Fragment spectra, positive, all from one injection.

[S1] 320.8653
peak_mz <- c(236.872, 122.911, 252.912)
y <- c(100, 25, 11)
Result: Likely inorganic or metal-containing ion. Confidence 0.65. Elutes at 10.6 min. Collision energy 35.

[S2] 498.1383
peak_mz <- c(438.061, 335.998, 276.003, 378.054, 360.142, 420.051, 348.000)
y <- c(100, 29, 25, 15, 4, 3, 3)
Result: Formula: undetermined. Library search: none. Elutes at 26.3 min. Collision energy 35.

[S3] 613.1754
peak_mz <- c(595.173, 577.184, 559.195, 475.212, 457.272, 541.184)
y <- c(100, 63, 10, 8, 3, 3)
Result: Best ion formula, uncertain: C27H33O16+. Another ion of the same compound would help confirm this. Elutes at 34.0 min. Collision energy 35.

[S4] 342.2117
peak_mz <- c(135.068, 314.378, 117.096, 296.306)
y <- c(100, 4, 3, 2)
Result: Formula candidates: C14H32NO8+ (score 0.32, explains 57%). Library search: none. Elutes at 31.0 min. Collision energy 35.

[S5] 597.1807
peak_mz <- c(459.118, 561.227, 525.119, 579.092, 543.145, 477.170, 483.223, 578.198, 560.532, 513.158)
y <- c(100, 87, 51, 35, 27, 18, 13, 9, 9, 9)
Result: Ion formula C27H33O15+; adduct and structure open. A better scan would help confirm this. Much of the strong signal is not assigned to this ion. Elutes at 35.4 min. Collision energy 35.

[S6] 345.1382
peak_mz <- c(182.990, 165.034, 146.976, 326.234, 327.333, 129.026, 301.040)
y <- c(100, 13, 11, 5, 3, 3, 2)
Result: Formula candidates: C17H21N4O2S+ (score 0.10, explains 53%). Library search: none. Elutes at 12.3 min. Collision energy 35.

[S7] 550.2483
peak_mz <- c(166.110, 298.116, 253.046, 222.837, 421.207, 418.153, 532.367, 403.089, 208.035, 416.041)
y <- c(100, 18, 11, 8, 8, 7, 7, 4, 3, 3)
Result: Formula: undetermined. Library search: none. Elutes at 28.6 min. Collision energy 35.

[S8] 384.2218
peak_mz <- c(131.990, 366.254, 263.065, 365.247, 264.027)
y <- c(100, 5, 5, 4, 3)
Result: Formula candidates: C20H34NO4S+ (score 0.09, explains 49%). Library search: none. Elutes at 23.4 min. Collision energy 35.

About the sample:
Listed for the study as a whole: Petroselinum crispum, blank sample
Instrument: LTQ-FT (Thermo Fisher Scientific)
Sample: tissue: shoot; organism: Petroselinum crispum; treatment: cultivation shelf grown; cultivar: Paramount
Dataset: LC-MS analysis of parsley
